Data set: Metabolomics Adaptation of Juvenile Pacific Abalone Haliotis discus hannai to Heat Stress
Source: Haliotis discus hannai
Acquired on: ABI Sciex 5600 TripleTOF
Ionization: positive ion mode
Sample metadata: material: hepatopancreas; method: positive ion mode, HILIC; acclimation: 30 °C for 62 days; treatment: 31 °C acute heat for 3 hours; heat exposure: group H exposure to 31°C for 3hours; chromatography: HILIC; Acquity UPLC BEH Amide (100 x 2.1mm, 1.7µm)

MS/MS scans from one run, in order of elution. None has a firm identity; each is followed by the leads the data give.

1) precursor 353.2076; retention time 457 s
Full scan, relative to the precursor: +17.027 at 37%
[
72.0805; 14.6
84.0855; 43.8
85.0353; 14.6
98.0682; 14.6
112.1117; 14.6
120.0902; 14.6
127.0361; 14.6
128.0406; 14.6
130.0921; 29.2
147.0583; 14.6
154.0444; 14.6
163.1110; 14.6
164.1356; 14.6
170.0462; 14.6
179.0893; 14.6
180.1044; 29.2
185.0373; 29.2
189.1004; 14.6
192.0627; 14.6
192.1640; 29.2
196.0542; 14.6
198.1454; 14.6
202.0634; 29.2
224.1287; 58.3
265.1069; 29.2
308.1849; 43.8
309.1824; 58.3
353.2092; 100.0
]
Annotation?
Fragments with one fitting formula: 112.1117 C7H14N+, 72.0805 C4H10N+. Formula: undetermined. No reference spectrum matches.

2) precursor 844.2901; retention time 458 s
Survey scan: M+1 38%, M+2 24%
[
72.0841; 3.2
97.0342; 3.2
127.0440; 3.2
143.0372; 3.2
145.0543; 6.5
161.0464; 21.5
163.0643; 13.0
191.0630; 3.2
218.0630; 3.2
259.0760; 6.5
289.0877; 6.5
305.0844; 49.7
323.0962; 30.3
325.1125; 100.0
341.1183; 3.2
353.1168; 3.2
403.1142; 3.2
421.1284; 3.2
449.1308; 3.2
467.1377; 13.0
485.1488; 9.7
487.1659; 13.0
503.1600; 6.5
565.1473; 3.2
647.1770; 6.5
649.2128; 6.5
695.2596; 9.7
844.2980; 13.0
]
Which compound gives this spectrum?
Best ion formula, uncertain: C30H54NO26+. (p = 0.82).
Peak formulas, by exact mass: 844.2980: C30H54NO26+ (precursor); 695.2596: C26H47O21+; 649.2128: C20H41O23+; 503.1600: C18H31O16+; 487.1659: C18H31O15+; 305.0844: C19H13O4+; 289.0877: C19H13O3+; 259.0760: C18H11O2+; 161.0464: C6H9O5+

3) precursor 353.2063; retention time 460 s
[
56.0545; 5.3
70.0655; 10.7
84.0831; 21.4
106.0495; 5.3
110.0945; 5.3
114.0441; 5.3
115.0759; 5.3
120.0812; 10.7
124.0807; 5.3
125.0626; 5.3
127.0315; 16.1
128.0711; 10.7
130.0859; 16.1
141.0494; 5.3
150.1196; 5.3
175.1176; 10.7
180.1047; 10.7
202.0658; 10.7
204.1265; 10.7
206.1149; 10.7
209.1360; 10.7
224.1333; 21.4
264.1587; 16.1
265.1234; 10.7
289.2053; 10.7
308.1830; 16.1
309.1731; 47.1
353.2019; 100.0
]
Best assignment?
Fragments with one fitting formula: 106.0495 C3H8NO3+, 70.0655 C4H8N+. Possible markers: 70.0655 (proline immonium). Formula: undetermined. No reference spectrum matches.

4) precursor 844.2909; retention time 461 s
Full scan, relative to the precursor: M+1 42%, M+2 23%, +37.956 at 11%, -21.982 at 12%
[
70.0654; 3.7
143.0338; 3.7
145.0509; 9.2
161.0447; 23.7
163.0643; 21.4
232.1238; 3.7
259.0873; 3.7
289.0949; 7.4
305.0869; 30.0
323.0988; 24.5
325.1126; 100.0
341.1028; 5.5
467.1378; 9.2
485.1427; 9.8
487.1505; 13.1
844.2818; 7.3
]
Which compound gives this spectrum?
Best ion formula, uncertain: C30H54NO26+. A better scan would help confirm this. (p = 0.80).
Peak formulas, by exact mass: 487.1505: C14H31O18+; 341.1028: C19H17O6+; 323.0988: C12H19O10+; 305.0869: C12H17O9+; 289.0949: C12H17O8+; 161.0447: C6H9O5+; 145.0509: C6H9O4+

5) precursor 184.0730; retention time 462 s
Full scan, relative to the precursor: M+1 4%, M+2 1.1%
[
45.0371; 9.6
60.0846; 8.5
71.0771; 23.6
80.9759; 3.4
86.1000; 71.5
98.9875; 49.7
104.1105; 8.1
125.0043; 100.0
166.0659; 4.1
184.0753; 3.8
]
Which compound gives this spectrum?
The ion is C5H15NO4P+. A better scan would help confirm this. Much of the strong signal is not assigned to this ion.

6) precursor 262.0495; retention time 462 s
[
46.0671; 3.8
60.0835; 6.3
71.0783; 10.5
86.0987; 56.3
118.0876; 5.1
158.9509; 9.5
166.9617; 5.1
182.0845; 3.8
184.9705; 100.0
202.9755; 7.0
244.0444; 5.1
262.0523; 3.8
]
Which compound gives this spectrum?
Fragments with one fitting formula: 118.0876 C5H12NO2+, 86.0987 C5H12N+. Formula: undetermined. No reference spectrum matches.

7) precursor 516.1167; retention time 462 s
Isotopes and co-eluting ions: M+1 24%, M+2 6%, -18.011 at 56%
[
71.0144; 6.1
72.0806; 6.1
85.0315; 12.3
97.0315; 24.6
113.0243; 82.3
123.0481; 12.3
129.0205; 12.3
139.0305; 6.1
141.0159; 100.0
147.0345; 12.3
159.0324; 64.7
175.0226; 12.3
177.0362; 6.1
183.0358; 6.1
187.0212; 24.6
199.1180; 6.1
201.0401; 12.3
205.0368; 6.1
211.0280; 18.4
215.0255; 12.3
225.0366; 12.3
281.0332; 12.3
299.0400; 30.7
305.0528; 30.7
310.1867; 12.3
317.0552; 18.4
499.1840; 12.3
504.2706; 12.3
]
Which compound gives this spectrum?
Fragments with one fitting formula: 113.0243 C5H5O3+, 72.0806 C4H10N+, 71.0144 C3H3O2+. Formula: undetermined. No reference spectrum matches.

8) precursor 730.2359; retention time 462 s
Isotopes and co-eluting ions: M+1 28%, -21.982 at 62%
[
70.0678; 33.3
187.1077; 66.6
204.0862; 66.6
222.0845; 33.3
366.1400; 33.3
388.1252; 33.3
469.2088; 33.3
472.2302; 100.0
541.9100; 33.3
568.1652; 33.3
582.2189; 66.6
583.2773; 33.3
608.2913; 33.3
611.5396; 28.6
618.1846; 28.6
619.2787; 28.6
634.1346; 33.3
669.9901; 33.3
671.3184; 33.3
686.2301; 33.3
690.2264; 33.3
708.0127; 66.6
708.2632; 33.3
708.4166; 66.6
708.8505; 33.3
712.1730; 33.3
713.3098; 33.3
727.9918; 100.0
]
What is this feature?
Best ion formula, uncertain: C26H45NNaO21+. This ion alone may not settle the call.

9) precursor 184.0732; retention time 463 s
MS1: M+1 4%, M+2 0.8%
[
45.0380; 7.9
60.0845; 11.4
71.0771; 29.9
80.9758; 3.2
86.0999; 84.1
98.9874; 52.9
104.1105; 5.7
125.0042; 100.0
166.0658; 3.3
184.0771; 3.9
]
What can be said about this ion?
The ion is C5H15NO4P+. A better scan would help confirm this. Much of the strong signal is not assigned to this ion.

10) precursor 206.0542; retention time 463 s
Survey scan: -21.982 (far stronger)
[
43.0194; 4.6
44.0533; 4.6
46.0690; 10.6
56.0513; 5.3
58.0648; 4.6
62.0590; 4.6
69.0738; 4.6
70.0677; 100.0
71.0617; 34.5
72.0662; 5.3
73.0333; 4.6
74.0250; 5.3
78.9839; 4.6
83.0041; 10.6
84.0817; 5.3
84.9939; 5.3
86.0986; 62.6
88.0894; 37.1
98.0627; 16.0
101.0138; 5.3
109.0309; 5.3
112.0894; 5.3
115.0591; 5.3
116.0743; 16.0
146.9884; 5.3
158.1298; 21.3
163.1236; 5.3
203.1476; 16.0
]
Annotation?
Best ion formula, uncertain: C5H14NNaO4P+. This spectrum alone may not be enough to confirm it. Much of the strong signal is not assigned to this ion.

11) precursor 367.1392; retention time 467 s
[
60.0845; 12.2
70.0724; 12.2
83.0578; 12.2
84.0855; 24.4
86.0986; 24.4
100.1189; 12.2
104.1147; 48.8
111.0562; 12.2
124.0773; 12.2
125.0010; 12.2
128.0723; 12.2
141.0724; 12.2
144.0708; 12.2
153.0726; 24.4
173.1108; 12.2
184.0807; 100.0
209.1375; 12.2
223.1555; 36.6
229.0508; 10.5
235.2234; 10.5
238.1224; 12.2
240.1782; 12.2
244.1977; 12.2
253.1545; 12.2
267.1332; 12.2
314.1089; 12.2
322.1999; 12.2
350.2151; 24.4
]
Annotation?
Fragments with one fitting formula: 111.0562 C5H7N2O+, 86.0986 C5H12N+. Possible markers: 86.0986 (leucine or isoleucine immonium). Formula: undetermined. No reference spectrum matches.

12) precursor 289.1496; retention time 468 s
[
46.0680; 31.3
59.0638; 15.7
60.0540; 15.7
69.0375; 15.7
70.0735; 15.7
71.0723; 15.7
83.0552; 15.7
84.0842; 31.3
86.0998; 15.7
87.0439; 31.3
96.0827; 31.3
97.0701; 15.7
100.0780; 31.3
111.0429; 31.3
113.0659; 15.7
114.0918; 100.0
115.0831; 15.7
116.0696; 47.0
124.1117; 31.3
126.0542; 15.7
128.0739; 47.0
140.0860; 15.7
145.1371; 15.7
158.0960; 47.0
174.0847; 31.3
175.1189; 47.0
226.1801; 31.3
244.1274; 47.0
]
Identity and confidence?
Fragments with one fitting formula: 100.0780 C5H10NO+, 96.0827 C6H10N+, 87.0439 C4H7O2+. Formula: undetermined. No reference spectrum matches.

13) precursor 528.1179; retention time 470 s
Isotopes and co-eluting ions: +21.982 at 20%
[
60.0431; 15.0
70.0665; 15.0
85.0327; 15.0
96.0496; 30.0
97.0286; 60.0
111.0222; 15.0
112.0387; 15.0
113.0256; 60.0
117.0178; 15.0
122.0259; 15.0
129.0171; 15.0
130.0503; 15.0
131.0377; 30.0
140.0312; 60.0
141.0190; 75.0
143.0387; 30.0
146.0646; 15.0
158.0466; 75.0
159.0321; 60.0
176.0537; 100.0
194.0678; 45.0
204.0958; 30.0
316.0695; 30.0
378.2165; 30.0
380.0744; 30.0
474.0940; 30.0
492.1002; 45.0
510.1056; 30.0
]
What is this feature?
Precursor loses 2 H2O to 492.1002, 3 H2O to 474.0940. Fragments with one fitting formula: 113.0256 C5H5O3+, 70.0665 C4H8N+. Possible markers: 70.0665 (proline immonium). Formula candidates: C25H20F2N3O8+ (score 0.16, explains 88%). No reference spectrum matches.

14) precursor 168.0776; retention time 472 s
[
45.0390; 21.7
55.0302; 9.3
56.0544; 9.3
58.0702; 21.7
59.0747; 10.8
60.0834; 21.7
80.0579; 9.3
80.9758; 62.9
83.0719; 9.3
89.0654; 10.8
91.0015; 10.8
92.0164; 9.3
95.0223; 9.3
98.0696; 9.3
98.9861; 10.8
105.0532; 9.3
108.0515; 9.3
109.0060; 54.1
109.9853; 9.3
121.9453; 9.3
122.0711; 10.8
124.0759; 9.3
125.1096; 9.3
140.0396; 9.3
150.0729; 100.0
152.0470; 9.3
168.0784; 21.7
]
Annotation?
Best ion formula, uncertain: C5H15NO3P+. Much of the strong signal is not assigned to this ion.

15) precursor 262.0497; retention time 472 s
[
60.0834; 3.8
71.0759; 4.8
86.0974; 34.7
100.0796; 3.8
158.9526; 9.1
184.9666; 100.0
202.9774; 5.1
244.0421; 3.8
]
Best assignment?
Fragments with one fitting formula: 86.0974 C5H12N+. Possible markers: 86.0974 (leucine or isoleucine immonium). Formula candidates: C10H14Cl2N3O+ (score 0.16, explains 53%); C11H13NNaO3S+ (score 0.11, explains 59%); C6H17NO6PS+ (score 0.09, explains 56%). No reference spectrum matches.

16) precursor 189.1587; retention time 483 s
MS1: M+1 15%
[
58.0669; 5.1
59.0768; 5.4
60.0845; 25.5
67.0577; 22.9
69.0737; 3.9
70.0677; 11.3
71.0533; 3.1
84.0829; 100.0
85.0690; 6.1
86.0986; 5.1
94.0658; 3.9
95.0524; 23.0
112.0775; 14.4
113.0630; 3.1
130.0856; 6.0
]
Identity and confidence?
Best ion formula, uncertain: C9H21N2O2+. This spectrum alone may not be enough to confirm it. (p = 0.83).
Peak formulas, by exact mass: 112.0775: C6H10NO+ loss of C3H11NO; 86.0986: C5H12N+; 84.0829: C5H10N+; 58.0669: C3H8N+

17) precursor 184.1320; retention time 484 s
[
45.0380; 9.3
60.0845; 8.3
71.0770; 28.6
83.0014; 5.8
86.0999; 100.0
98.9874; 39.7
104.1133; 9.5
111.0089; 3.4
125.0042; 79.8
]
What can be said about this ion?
Likely formula C10H18NO2 ([M]+, ion C10H18NO2+). Much of the strong signal is not assigned to this ion.

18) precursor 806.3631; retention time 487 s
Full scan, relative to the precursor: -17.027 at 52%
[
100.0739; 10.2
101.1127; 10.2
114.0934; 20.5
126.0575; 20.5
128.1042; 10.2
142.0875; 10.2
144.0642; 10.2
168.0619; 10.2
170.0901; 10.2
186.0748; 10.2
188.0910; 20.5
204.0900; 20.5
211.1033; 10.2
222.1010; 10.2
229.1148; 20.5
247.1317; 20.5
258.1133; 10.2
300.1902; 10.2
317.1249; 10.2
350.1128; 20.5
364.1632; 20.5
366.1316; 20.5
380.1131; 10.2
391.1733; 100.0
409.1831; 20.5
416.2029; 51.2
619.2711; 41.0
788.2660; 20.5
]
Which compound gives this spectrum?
Fragments with one fitting formula: 126.0575 C6H8NO2+, 114.0934 C6H12NO+. Formula: undetermined. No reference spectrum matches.

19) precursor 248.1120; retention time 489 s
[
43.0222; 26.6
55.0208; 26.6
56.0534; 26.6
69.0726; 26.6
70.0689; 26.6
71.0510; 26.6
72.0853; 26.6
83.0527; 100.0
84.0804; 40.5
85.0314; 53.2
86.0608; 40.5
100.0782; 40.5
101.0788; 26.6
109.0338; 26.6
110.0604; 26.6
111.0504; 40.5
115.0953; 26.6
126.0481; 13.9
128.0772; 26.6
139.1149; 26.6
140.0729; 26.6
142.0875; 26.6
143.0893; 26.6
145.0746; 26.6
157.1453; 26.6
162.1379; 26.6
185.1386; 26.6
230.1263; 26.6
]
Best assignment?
Best ion formula, uncertain: C10H18NO6+. Much of the strong signal is not assigned to this ion.
